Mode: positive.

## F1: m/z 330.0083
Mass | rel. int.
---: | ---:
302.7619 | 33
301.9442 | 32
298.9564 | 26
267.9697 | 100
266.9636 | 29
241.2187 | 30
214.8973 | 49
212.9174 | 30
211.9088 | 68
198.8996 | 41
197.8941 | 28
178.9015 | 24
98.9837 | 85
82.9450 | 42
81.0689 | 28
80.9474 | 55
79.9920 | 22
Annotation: Reads as inorganic or metal-containing ion. Observed at 1030 s. Collision energy 32.

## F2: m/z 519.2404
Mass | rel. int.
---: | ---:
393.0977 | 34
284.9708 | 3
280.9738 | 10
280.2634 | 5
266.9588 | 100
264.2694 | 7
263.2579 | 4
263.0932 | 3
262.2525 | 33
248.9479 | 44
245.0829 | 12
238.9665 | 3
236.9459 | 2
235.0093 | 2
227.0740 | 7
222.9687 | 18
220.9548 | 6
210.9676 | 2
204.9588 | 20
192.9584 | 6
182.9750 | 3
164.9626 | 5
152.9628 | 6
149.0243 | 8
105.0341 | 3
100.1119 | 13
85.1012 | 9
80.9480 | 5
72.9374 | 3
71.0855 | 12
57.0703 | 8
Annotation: Fragments with one fitting formula: 100.1119 C6H14N+, 85.1012 C6H13+, 71.0855 C5H11+, 57.0703 C4H9+. Observed at 1034 s. Collision energy 32.

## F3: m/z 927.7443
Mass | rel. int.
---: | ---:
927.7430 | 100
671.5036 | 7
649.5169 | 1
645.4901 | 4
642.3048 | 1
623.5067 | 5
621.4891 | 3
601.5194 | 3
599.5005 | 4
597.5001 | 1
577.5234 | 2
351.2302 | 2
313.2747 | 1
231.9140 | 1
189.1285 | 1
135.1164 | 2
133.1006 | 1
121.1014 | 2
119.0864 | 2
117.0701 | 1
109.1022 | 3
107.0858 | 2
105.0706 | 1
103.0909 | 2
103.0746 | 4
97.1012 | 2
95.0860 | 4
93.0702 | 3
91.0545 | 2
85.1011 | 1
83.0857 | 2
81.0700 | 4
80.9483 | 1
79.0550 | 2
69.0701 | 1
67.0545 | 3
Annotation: Ion formula probably C59H100NaO6+. Observed at 1036 s. Collision energy 32.
Peak formulas, by exact mass: m/z 67.0545 C5H7+ | m/z 69.0701 C5H9+ | m/z 79.0550 C6H7+ | m/z 81.0700 C6H9+ | m/z 83.0857 C6H11+ | m/z 85.1011 C6H13+ | m/z 91.0545 C7H7+ | m/z 93.0702 C7H9+ | m/z 95.0860 C7H11+ | m/z 97.1012 C7H13+ | m/z 103.0746 C5H11O2+ | m/z 105.0706 C8H9+ | m/z 107.0858 C8H11+ | m/z 109.1022 C8H13+ | m/z 117.0701 C9H9+ | m/z 119.0864 C9H11+ | m/z 121.1014 C9H13+ | m/z 133.1006 C10H13+ | m/z 135.1164 C10H15+ | m/z 189.1285 C13H17O+ | m/z 313.2747 C19H37O3+ | m/z 351.2302 C22H32NaO2+ | m/z 597.5001 C41H66NaO+ | m/z 599.5005 C37H68NaO4+ | m/z 621.4891 C41H65O4+ | m/z 645.4901 C43H65O4+ | m/z 649.5169 C41H70NaO4+ | m/z 671.5036 C43H68NaO4+ | m/z 927.7430 precursor

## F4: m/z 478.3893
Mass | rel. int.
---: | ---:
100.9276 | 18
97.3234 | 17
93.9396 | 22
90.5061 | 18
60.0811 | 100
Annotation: Ion formula probably C29H52NO4+. This scan alone may not settle the call. Observed at 1041 s. Collision energy 32.
Peak formulas, by exact mass: m/z 60.0811 C3H10N+

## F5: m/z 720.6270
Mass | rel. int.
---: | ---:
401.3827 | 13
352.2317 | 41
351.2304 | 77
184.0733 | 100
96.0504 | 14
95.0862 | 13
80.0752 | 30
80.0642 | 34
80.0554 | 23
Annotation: Fragments with one fitting formula: 95.0862 C7H11+. The spectrum may be mixed. Observed at 1047 s. Collision energy 32.

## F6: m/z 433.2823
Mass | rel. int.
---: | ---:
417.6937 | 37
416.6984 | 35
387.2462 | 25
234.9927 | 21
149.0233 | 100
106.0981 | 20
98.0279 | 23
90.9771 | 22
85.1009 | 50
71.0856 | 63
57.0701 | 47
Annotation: Fragments with one fitting formula: 106.0981 C3H12N3O+, 85.1009 C6H13+, 71.0856 C5H11+, 57.0701 C4H9+. The spectrum may be mixed. Observed at 1048 s. Collision energy 32.

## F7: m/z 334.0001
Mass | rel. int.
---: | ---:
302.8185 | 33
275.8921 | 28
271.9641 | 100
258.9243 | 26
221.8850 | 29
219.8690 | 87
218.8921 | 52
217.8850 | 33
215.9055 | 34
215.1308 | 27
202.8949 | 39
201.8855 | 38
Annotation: Reads as inorganic or metal-containing ion. Observed at 1048 s. Collision energy 32.

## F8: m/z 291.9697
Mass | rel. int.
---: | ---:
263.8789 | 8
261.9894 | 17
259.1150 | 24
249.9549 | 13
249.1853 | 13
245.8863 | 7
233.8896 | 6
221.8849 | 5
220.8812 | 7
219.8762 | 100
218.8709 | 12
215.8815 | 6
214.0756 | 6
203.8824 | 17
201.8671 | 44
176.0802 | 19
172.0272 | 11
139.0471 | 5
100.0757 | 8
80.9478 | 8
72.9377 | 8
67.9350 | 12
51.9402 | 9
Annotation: Reads as inorganic or metal-containing ion. Observed at 1049 s. Collision energy 32.

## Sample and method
Organism: Homo sapiens
MS platform: Thermo Q Exactive HF-X Orbitrap
Study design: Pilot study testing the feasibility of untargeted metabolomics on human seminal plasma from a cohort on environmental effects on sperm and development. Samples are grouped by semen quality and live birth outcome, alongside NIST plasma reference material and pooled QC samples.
This injection: clinical group: low semen quality; birth outcome: Not-live birth; material: seminal plasma; seminal quality: LSQ
Study: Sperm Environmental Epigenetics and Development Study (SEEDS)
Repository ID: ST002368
